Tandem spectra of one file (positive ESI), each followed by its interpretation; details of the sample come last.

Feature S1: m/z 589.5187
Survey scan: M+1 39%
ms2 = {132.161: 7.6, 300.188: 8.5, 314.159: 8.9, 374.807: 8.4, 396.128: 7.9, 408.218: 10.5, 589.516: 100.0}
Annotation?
Best ion formula, uncertain: C38H69O4+. This scan alone may not settle the call. Eluted at 865 s. Collision energy 22.5.

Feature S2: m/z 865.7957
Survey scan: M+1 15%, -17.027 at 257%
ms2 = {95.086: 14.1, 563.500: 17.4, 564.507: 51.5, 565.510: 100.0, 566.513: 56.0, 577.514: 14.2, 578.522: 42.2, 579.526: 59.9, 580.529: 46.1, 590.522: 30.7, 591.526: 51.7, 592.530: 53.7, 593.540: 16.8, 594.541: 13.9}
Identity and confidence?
Ion formula C53H105N2O6+; adduct and structure open. Another ion of the same compound would help confirm this. Eluted at 867 s. Collision energy 22.5.

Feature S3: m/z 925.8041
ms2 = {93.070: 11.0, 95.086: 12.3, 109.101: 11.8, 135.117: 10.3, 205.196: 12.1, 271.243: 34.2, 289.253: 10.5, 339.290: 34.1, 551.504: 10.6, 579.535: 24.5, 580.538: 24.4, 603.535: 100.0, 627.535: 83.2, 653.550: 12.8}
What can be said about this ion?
Best ion formula, uncertain: C59H106NO6+. Eluted at 868 s. Collision energy 22.5.

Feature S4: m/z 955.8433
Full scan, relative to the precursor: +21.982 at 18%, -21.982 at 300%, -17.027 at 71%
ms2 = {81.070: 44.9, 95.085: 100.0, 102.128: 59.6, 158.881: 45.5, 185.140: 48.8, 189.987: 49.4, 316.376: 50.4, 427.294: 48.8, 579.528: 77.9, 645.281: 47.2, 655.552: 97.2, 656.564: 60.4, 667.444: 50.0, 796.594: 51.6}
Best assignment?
Best ion formula, uncertain: C60H111N2O6+. Another ion of the same compound would help confirm this. Eluted at 870 s. Collision energy 22.5.

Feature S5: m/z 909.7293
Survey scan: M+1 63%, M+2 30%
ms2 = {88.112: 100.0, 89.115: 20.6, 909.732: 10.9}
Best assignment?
Ion formula C56H102KO6+; adduct and structure open. Another ion of the same compound would help confirm this. Much of the strong signal is not assigned to this ion. Eluted at 866 s. Collision energy 22.5.

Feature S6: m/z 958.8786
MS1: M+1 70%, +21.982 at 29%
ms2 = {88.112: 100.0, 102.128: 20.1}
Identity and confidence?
Best ion formula, uncertain: C61H116NO6+. This scan alone may not settle the call. (p = 0.82). Eluted at 867 s. Collision energy 22.5.

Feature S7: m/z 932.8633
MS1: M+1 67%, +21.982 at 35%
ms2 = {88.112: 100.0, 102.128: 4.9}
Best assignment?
Best ion formula, uncertain: C59H114NO6+. (p = 0.83). Eluted at 867 s. Collision energy 22.5.

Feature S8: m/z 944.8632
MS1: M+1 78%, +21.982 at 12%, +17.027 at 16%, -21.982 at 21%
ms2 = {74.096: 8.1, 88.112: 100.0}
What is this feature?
Best ion formula, uncertain: C60H114NO6+. (p = 0.62). Eluted at 867 s. Collision energy 22.5.

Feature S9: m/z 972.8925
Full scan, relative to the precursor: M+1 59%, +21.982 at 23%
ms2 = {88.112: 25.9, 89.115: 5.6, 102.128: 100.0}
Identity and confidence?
Best ion formula, uncertain: C62H118NO6+. (p = 0.72). Eluted at 866 s. Collision energy 22.5.

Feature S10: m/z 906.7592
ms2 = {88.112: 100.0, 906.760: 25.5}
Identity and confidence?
Ion formula C57H102NaO6+; adduct and structure open. What was isolated is the M+1 isotope of that ion. The spectrum may be mixed. Eluted at 867 s. Collision energy 22.5.

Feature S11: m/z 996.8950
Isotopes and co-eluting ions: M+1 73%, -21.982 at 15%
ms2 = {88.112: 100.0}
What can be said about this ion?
Best ion formula, uncertain: C64H118NO6+. This scan alone may not settle the call. (p = 0.70). Eluted at 869 s. Collision energy 22.5.

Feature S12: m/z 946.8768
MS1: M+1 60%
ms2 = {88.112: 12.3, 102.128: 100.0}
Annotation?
Best ion formula, uncertain: C60H116NO6+. (p = 0.83). Eluted at 866 s. Collision energy 22.5.

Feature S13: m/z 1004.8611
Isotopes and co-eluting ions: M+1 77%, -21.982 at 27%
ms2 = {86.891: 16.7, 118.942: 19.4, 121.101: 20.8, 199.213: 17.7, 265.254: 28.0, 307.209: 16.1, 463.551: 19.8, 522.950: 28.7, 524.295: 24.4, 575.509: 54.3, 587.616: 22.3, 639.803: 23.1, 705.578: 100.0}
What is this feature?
Best ion formula, uncertain: C65H114NO6+. Likely class: Glycerolipids. (p = 0.76). Eluted at 868 s. Collision energy 22.5.
Peak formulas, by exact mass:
  m/z 705.578 C47H77O4+
  m/z 265.254 C18H33O+
  m/z 121.101 C9H13+

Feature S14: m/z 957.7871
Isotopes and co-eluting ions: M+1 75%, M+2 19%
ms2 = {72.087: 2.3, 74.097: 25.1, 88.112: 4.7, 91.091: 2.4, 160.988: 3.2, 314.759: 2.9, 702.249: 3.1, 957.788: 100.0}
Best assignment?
Ion formula C61H106NaO6+; adduct and structure open. Another ion of the same compound would help confirm this. Eluted at 869 s. Collision energy 22.5.

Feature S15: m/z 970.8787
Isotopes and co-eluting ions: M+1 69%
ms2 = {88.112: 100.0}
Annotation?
Best ion formula, uncertain: C62H116NO6+. This scan alone may not settle the call. (p = 0.72). Eluted at 867 s. Collision energy 22.5.

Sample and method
Organism: Homo sapiens
Acquired on: Thermo Q Exactive Orbitrap
Treatment: desaturase inhibitor
Material: HepG2 cells
Method: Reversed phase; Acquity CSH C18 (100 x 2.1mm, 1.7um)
Strain: HepG2
Time: 24 h
Sample: variable: SDC_i
Study: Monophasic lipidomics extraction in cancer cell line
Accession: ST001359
